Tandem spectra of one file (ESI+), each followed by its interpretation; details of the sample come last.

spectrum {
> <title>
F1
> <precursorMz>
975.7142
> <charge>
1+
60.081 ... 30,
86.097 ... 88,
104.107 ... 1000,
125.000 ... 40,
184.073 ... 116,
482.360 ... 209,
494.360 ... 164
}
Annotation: Small ions: 104.107 C5H14NO+, 86.097 C5H12N+. Possible markers: 104.107 (choline). tR 386 s.

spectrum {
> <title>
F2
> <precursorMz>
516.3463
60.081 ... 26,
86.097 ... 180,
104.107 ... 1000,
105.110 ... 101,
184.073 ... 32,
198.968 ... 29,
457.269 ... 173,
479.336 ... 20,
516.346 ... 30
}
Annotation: Small ions: 104.107 C5H14NO+, 86.097 C5H12N+. Possible markers: 104.107 (choline). tR 376 s.

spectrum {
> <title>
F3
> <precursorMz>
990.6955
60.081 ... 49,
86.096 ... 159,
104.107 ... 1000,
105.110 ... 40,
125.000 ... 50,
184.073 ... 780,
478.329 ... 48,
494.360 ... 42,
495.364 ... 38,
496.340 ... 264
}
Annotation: Small ions: 104.107 C5H14NO+, 86.096 C5H12N+. Possible markers: 104.107 (choline). tR 379 s.

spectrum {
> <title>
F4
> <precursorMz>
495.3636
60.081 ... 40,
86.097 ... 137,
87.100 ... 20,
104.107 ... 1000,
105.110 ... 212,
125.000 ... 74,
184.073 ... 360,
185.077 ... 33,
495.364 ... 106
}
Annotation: Probably LPC O-17:1, C25H52NO6P, as [M+H]+. The selected precursor is its M+1 isotope peak. Confidence 0.83. tR 373 s.

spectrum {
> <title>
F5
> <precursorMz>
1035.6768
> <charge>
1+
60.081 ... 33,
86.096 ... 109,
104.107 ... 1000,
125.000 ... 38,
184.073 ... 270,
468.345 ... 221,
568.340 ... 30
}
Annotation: Small ions: 104.107 C5H14NO+, 86.096 C5H12N+. Possible markers: 104.107 (choline). tR 364 s.

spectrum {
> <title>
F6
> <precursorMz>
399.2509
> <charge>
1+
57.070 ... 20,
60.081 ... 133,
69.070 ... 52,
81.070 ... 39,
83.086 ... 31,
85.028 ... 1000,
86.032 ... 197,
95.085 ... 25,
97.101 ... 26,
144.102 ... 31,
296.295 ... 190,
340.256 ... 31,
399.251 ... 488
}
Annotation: Small ions: 85.028 C4H5O2+, 69.070 C5H9+, 60.081 C3H10N+. Possible markers: 85.028 (the acylcarnitine marker). tR 374 s.

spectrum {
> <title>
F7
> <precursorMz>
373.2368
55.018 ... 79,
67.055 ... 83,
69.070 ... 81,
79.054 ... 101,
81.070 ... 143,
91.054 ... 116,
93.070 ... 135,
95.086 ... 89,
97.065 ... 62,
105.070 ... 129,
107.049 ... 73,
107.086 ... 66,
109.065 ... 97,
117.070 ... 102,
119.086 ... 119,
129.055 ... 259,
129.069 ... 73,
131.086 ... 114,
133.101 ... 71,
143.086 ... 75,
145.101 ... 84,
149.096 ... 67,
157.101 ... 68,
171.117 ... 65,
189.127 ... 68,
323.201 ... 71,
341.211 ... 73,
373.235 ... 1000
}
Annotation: [M+H]+ of C23H32O4; a weak lead is Prorenoate, CC12CCC(=O)C=C1C1CC1C1C2CCC2(C)C1CCC2(O)CCC(=O)O or something close to it. Confidence 0.51. tR 372 s.
Ranked candidates for C23H32O4 [M+H]+: Prorenoate, CC12CCC(=O)C=C1C1CC1C1C2CCC2(C)C1CCC2(O)CCC(=O)O 0.42; none of these 0.58
Fragment ions: m/z 373.235 C23H33O4+ (precursor); m/z 341.211 C22H29O3+ (CH4O lost); m/z 323.201 C22H27O2+ (CH6O2 lost); m/z 189.127 C13H17O+; m/z 171.117 C13H15+; m/z 157.101 C12H13+; m/z 149.096 C10H13O+; m/z 145.101 C11H13+; m/z 143.086 C11H11+; m/z 133.101 C10H13+; m/z 131.086 C10H11+; m/z 129.069 C10H9+; m/z 129.055 C6H9O3+; m/z 119.086 C9H11+; m/z 117.070 C9H9+; m/z 109.065 C7H9O+; m/z 107.086 C8H11+; m/z 107.049 C7H7O+; m/z 105.070 C8H9+; m/z 97.065 C6H9O+; m/z 95.086 C7H11+; m/z 93.070 C7H9+; m/z 91.054 C7H7+; m/z 81.070 C6H9+; m/z 79.054 C6H7+; m/z 69.070 C5H9+; m/z 67.055 C5H7+; m/z 55.018 C3H3O+

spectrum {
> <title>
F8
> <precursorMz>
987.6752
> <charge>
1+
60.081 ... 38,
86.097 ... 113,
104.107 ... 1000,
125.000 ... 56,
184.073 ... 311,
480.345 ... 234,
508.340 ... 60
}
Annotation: Small ions: 104.107 C5H14NO+, 86.097 C5H12N+. Possible markers: 104.107 (choline). tR 369 s.

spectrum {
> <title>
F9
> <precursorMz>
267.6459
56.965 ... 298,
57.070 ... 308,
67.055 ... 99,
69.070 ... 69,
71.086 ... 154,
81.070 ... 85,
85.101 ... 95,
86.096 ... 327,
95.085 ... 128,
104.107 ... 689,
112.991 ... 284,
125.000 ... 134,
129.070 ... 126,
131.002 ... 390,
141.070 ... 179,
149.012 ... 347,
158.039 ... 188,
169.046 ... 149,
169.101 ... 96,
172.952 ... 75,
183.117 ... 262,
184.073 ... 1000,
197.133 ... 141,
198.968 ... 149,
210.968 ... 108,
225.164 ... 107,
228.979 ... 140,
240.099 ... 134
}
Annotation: Small ions: 67.055 C5H7+, 57.070 C4H9+. tR 378 s.

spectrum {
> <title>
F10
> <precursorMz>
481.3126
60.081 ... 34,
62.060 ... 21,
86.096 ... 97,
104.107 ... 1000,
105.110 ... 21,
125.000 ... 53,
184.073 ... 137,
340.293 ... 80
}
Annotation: Ion formula C23H47NO7P+; adduct and structure open. Class: Glycerophospholipids. The selected precursor is its M+1 isotope peak. Confidence 0.92. tR 384 s.

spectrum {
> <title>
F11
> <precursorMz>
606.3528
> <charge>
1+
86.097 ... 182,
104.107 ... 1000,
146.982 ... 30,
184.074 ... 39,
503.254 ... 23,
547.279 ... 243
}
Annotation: A weak lead: LPC 23:5, C31H54NO7P, [M+Na]+. Confidence 0.53. tR 362 s.
Fragment ions: m/z 547.279 C28H45NaO7P+ (C3H9N lost); m/z 104.107 C5H14NO+; m/z 86.097 C5H12N+

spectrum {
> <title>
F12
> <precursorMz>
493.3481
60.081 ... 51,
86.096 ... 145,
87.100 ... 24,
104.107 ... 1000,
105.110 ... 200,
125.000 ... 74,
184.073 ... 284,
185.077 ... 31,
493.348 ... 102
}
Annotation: Small ions: 104.107 C5H14NO+, 86.096 C5H12N+, 60.081 C3H10N+. Possible markers: 104.107 (choline). Ranked ion formulas (unconfirmed): C24H49N2O8+, score 0.18. tR 363 s.

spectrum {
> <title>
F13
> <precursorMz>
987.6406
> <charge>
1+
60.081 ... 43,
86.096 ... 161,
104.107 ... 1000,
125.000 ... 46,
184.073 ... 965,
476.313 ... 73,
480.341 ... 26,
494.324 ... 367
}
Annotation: Ion formula probably C48H97N2O14P2+. Class: Glycerophospholipids. Confidence 0.88. tR 361 s.
Fragment ions: m/z 494.324 C24H49NO7P+; m/z 476.313 C24H47NO6P+; m/z 184.073 C5H15NO4P+; m/z 125.000 C2H6O4P+; m/z 104.107 C5H14NO+; m/z 86.096 C5H12N+; m/z 60.081 C3H10N+

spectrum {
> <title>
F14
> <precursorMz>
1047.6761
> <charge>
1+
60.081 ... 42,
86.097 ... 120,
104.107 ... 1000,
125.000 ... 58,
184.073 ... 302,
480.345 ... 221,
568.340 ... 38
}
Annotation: Small ions: 104.107 C5H14NO+, 86.097 C5H12N+. Possible markers: 104.107 (choline). tR 364 s.

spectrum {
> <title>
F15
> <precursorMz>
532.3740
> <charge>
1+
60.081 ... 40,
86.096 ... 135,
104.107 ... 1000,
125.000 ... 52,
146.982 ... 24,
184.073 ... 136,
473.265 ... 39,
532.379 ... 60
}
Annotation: A weak lead: LPC O-20:3, C28H54NO6P, [M+H]+. Confidence 0.80. tR 386 s.
Fragment ions: m/z 532.379 C28H55NO6P+ (precursor); m/z 184.073 C5H15NO4P+; m/z 125.000 C2H6O4P+; m/z 104.107 C5H14NO+; m/z 86.096 C5H12N+; m/z 60.081 C3H10N+

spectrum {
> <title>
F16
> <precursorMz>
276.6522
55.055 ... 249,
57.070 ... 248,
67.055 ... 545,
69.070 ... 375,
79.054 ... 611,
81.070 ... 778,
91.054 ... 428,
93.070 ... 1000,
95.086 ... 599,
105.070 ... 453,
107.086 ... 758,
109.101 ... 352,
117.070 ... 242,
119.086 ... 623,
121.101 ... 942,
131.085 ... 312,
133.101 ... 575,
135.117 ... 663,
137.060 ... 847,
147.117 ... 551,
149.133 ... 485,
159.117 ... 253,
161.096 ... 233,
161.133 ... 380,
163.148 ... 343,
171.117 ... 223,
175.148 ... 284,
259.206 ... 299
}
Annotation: Small ions: 69.070 C5H9+, 67.055 C5H7+, 57.070 C4H9+, 55.055 C4H7+. tR 379 s.

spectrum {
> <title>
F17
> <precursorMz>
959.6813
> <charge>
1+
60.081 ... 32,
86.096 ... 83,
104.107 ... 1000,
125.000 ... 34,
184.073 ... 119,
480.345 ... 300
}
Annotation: Ion formula probably C48H101N2O12P2+. Confidence 0.69. tR 360 s.
Fragment ions: m/z 480.345 C24H51NO6P+; m/z 184.073 C5H15NO4P+; m/z 104.107 C5H14NO+; m/z 86.096 C5H12N+

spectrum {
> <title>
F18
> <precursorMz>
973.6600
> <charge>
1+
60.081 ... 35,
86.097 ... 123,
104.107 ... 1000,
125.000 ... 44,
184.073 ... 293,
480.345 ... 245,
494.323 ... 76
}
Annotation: Small ions: 104.107 C5H14NO+, 86.097 C5H12N+. Possible markers: 104.107 (choline). tR 361 s.

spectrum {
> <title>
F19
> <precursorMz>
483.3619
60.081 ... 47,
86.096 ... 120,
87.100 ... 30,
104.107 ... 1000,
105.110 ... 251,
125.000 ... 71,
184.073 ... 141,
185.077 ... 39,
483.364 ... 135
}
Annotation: Probably LPC O-16:0, C24H52NO6P, as [M+H]+. The selected precursor is its M+1 isotope peak. Confidence 0.84. tR 378 s.

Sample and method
Source given for the study: environmental samples
MS platform: Q Exactive
Method: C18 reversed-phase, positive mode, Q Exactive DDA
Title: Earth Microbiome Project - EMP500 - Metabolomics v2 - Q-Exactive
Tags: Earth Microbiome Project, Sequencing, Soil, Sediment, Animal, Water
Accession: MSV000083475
